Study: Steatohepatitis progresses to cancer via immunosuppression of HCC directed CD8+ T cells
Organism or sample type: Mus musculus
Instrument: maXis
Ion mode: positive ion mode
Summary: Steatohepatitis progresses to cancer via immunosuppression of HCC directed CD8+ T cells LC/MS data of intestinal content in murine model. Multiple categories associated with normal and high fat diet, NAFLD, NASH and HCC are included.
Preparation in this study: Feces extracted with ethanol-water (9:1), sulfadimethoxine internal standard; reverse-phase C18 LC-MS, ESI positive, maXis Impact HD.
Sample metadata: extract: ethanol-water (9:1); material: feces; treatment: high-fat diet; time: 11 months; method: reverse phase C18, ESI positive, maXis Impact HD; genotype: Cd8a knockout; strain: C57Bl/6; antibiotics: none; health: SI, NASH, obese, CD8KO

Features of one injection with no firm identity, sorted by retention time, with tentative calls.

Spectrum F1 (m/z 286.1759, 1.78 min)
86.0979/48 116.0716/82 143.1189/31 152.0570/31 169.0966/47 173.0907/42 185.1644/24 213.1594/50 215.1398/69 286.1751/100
Low-mass fragments fit 143.1189 C7H15N2O+, 116.0716 C5H10NO2+. Ranked ion formulas (unconfirmed): C13H24N3O4+ (52% of fragment height).

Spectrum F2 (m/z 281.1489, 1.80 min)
116.0727/12 119.0501/10 [C8H7O+] 120.0831/28 136.0760/100 [C8H10NO+] 137.0772/8 152.0589/7 177.1011/12 200.0719/8 [C12H10NO2+ (loss of C2H11NO2)] 263.1033/15 281.1477/38 [precursor]
[M+H]+ of C14H20N2O4; a weak lead is Tyrosyl-Valine, CC(C)C(NC(=O)C(N)Cc1ccc(O)cc1)C(=O)O or something close to it. Likely class: Carboxylic acids and derivatives.

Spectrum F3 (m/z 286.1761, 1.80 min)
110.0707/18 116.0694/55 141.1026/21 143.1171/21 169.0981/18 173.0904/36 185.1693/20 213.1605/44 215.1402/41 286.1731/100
Not annotated.

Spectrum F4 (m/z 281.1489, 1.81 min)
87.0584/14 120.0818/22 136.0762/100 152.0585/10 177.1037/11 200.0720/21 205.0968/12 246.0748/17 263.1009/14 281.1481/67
Low-mass fragments fit 120.0818 C8H10N+. Ranked ion formulas (unconfirmed): C14H21N2O4+ (60% of fragment height). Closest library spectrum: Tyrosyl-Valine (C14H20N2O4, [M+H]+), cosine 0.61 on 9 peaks; too weak to name it. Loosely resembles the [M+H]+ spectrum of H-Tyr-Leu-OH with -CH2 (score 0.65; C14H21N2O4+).

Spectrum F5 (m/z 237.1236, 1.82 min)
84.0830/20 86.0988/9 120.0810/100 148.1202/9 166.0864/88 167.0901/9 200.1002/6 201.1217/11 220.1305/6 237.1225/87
Low-mass fragments fit 120.0810 C8H10N+. Ranked ion formulas (unconfirmed): C12H17N2O3+ (43% of fragment height). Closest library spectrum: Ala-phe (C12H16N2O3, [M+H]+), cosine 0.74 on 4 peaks; too weak to name it.

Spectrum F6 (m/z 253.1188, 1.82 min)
84.0458/9 84.0809/8 [C5H10N+] 86.0988/14 110.0708/12 120.0813/18 [C8H10N+] 129.1032/8 [C6H13N2O+] 166.0879/54 [C9H12NO2+ (loss of C3H5NO2)] 207.1134/12 [C11H15N2O2+ (loss of CH2O2)] 235.1091/16 [C12H15N2O3+ (loss of H2O)] 253.1182/100 [precursor]
[M+H]+ of C12H16N2O4; a weak lead is Ser-phe, NC(CO)C(=O)NC(Cc1ccccc1)C(=O)O or something close to it. A better scan would help confirm this.
Ranked candidates for C12H16N2O4 [M+H]+: 20% Ser-phe, NC(CO)C(=O)NC(Cc1ccccc1)C(=O)O | 80% not listed

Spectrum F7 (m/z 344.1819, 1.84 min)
86.0981/13 116.0719/100 [C5H10NO2+] 199.1059/11 201.1235/36 [C9H17N2O3+] 213.1593/15 227.1014/32 228.1353/16 [C10H18N3O3+] 229.1184/82 [C10H17N2O4+] 230.1180/12 [C14H16NO2+] 344.1819/85 [precursor]
[M+H]+ of C15H25N3O6; a weak lead is Val-Glu-Pro, CC(C)C(N)C(=O)NC(CCC(=O)O)C(=O)N1CCCC1C(=O)O or something close to it. Likely class: Carboxylic acids and derivatives.
Ranked candidates for C15H25N3O6 [M+H]+: 61% Val-Glu-Pro, CC(C)C(N)C(=O)NC(CCC(=O)O)C(=O)N1CCCC1C(=O)O | 7% Glu-Val-Pro, CC(C)C(NC(=O)C(N)CCC(=O)O)C(=O)N1CCCC1C(=O)O | 32% not listed

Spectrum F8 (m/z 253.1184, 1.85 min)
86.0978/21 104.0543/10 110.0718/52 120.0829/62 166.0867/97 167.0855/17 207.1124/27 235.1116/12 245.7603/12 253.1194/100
Likely Ser-phe, NC(CO)C(=O)NC(Cc1ccccc1)C(=O)O or a close isomer (C12H16N2O4, [M+H]+).

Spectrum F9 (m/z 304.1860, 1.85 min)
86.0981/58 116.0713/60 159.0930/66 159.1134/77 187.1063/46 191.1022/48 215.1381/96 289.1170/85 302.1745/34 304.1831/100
Low-mass fragments fit 116.0713 C5H10NO2+.

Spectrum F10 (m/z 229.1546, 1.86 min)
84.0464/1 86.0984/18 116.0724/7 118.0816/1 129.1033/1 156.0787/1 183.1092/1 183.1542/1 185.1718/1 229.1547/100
Ion formula C11H21N2O3+; adduct and structure open. A better scan would help confirm this.

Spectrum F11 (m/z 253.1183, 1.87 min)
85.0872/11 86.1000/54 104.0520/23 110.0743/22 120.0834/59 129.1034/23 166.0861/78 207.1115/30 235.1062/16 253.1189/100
Ion formula C12H17N2O4+; adduct and structure open. A better scan would help confirm this.

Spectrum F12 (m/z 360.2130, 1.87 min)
86.0989/100 116.0724/18 148.0612/30 [C5H10NO4+] 185.1644/74 213.1599/96 [C11H21N2O2+] 215.1421/21 [C13H17N3+•] 243.1339/73 [C11H19N2O4+] 247.1296/39 [C10H19N2O5+] 358.2010/35 360.2126/77 [precursor]
C16H30N3O6+; most likely C16H29N3O6 as [M+H]+. No structure assigned. A better scan would help confirm this.

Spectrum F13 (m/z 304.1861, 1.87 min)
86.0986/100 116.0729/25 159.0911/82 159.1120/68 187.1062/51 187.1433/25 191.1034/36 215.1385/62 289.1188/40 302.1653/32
Best ion formula, uncertain: C13H26N3O5+. A better scan would help confirm this.

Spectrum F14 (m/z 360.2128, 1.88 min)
86.0987/64 148.0612/37 [C5H10NO4+] 185.1649/100 [C10H21N2O+] 186.1669/18 213.1604/99 [C11H21N2O2+] 243.1343/30 [C11H19N2O4+] 245.1180/28 [C15H17O3+] 247.1277/35 358.2031/29 360.2103/44
Best ion formula, uncertain: C16H30N3O6+.
Ranked candidates for C16H29N3O6 [M+H]+: 15% Leu-Val-Glu, CC(C)CC(N)C(=O)NC(C(=O)NC(CCC(=O)O)C(=O)O)C(C)C | 10% Val-Leu-Glu, CC(C)CC(NC(=O)C(N)C(C)C)C(=O)NC(CCC(=O)O)C(=O)O | 7% Ile-Val-Glu, CCC(C)C(N)C(=O)NC(C(=O)NC(CCC(=O)O)C(=O)O)C(C)C | 6% Leu-Glu-Val, CC(C)CC(N)C(=O)NC(CCC(=O)O)C(=O)NC(C(=O)O)C(C)C | 5% Val-Ile-Glu, CCC(C)C(NC(=O)C(N)C(C)C)C(=O)NC(CCC(=O)O)C(=O)O | 57% not listed

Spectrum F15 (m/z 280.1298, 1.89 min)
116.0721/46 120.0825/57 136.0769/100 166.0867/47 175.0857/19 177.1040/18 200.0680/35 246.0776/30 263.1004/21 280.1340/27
Best ion formula, uncertain: C13H18N3O4+. A better scan would help confirm this.

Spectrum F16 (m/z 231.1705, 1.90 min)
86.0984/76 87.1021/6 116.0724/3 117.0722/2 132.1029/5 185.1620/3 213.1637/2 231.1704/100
Ion formula C11H23N2O3+; adduct and structure open. A better scan would help confirm this.

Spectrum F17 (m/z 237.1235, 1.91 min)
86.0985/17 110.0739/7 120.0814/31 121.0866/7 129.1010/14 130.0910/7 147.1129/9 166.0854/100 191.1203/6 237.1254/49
Ion formula C12H17N2O3+; adduct and structure open. A better scan would help confirm this.

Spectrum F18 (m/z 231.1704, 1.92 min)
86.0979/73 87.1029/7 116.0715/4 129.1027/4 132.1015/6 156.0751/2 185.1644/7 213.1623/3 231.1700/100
Ion formula C11H23N2O3+; adduct and structure open. A better scan would help confirm this.

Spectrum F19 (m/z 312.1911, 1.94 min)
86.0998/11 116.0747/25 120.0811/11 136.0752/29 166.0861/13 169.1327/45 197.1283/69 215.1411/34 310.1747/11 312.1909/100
Best ion formula, uncertain: C15H26N3O4+.

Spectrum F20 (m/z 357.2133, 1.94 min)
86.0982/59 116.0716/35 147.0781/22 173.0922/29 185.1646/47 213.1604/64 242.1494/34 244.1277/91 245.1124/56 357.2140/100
Best ion formula, uncertain: C16H29N4O5+.

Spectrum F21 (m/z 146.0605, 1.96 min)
84.0818/3 91.0554/2 [C7H7+ (loss of C2HNO)] 117.0588/5 118.0659/40 [C8H8N+ (loss of CO)] 119.0495/3 [C8H7O+ (loss of HCN)] 119.0736/2 129.1003/2 130.0699/2 130.0836/3 146.0601/100 [precursor]
Ion formula C9H8NO+; adduct and structure open. Likely class: Indoles and derivatives. A better scan would help confirm this.

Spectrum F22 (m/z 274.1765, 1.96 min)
86.0985/14 115.0839/19 116.0677/14 129.1027/83 [C6H13N2O+] 130.1046/23 143.0810/27 157.0970/100 [C7H13N2O2+] 159.0930/17 [C10H11N2+] 175.1103/16 [C10H13N3+•] 274.1762/44 [precursor]
Best ion formula, uncertain: C12H24N3O4+. A better scan would help confirm this.

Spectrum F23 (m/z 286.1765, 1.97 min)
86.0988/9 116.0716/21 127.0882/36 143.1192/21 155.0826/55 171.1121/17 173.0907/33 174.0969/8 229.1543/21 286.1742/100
Low-mass fragments fit 143.1192 C7H15N2O+, 116.0716 C5H10NO2+.

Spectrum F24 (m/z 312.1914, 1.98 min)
104.0539/28 116.0726/67 136.0766/33 [C8H10NO+] 147.0473/12 156.0757/11 169.1341/100 [C9H17N2O+] 197.1301/100 [C10H17N2O2+] 198.1324/23 215.1378/38 312.1917/68 [precursor]
C15H26N3O4+; most likely C15H25N3O4 as [M+H]+. No structure assigned. Likely class: Carboxylic acids and derivatives.
Ranked candidates for C15H25N3O4 [M+H]+: 32% Pro-Val-Pro, CC(C)C(NC(=O)C1CCCN1)C(=O)N1CCCC1C(=O)O | 4% CCCC(NC(=O)C1CCCN1)C(=O)N1CCCC1C(=O)O (in silico) | 3% CC=C(N)C(=O)NC(CC(C)C)C(=O)N1CCCC1C(=O)O (in silico) | 61% not listed

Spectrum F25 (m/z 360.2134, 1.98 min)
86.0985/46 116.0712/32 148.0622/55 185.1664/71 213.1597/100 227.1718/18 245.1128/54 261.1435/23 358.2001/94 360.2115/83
Low-mass fragments fit 116.0712 C5H10NO2+. Ranked ion formulas (unconfirmed): C16H30N3O6+ (50% of fragment height).

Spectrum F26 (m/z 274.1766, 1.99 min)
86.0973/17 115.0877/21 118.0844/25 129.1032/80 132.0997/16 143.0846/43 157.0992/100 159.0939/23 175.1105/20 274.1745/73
Low-mass fragments fit 129.1032 C6H13N2O+, 115.0877 C5H11N2O+, 86.0973 C5H12N+.

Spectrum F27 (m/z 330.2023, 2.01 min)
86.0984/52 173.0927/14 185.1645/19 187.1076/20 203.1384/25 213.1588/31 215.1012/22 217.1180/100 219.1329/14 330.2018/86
Ion formula C15H28N3O5+; adduct and structure open. A better scan would help confirm this.

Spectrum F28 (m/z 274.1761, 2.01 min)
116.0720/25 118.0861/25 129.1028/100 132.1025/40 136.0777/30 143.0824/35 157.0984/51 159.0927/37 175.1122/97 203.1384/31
Low-mass fragments fit 132.1025 C6H14NO2+, 129.1028 C6H13N2O+, 118.0861 C5H12NO2+. Ranked ion formulas (unconfirmed): C12H24N3O4+ (61% of fragment height).

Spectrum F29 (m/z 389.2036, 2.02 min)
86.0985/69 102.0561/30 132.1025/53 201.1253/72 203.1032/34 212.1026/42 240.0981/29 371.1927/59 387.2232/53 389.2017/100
Low-mass fragments fit 132.1025 C6H14NO2+, 102.0561 C4H8NO2+.

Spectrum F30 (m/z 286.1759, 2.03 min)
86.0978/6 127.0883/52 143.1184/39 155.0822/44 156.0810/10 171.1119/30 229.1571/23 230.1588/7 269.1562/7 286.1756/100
Ion formula C13H24N3O4+; adduct and structure open. A better scan would help confirm this.

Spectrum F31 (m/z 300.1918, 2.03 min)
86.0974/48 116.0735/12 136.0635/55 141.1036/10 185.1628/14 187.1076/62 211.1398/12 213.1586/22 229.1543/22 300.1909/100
Low-mass fragments fit 141.1036 C7H13N2O+, 86.0974 C5H12N+. Ranked ion formulas (unconfirmed): C14H26N3O4+ (55% of fragment height).

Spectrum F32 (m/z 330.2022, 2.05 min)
86.0981/25 185.1651/11 [C10H21N2O+] 187.1070/30 201.0866/22 203.1386/11 211.1442/15 [C11H19N2O2+] 213.1605/16 [C11H21N2O2+] 215.1006/27 217.1185/100 [C9H17N2O4+] 330.2018/95 [precursor]
[M+H]+ of C15H27N3O5; a weak lead is Ile-Thr-Pro, CCC(C)C(N)C(=O)NC(C(=O)N1CCCC1C(=O)O)C(C)O or something close to it. A better scan would help confirm this.
Ranked candidates for C15H27N3O5 [M+H]+: 7% Thr-Ile-Pro, CCC(C)C(NC(=O)C(N)C(C)O)C(=O)N1CCCC1C(=O)O | 5% Thr-Leu-Pro, CC(C)CC(NC(=O)C(N)C(C)O)C(=O)N1CCCC1C(=O)O | 4% Ile-Thr-Pro, CCC(C)C(N)C(=O)NC(C(=O)N1CCCC1C(=O)O)C(C)O | 3% Leu-Thr-Pro, CC(C)CC(N)C(=O)NC(C(=O)N1CCCC1C(=O)O)C(C)O | 81% not listed

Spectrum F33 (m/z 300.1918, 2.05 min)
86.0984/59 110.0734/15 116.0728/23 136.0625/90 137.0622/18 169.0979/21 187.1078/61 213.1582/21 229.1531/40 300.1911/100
Best ion formula, uncertain: C14H26N3O4+. A better scan would help confirm this.

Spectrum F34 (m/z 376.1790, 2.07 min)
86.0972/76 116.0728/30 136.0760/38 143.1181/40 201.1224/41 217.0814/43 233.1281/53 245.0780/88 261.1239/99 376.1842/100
Low-mass fragments fit 86.0972 C5H12N+.
